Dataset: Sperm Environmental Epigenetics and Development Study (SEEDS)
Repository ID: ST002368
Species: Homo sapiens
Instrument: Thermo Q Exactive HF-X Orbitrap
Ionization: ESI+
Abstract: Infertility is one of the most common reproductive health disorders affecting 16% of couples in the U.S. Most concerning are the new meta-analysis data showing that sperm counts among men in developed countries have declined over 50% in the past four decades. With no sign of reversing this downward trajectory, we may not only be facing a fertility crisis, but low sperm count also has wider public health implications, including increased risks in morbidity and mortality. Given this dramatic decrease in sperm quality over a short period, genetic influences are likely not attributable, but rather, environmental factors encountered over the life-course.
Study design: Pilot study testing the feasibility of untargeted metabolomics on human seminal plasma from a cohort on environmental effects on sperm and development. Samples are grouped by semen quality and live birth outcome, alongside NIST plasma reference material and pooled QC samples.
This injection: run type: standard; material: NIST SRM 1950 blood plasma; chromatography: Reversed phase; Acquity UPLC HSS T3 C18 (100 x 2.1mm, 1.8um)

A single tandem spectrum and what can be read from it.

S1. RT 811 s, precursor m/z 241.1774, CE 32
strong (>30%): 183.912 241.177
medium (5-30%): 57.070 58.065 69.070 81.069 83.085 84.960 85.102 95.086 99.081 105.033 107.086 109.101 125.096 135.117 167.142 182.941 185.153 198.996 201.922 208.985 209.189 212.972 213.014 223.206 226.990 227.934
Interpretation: Tentative composition C12H26NaO3+. The call may need more than this one scan. The spectrum may be mixed.
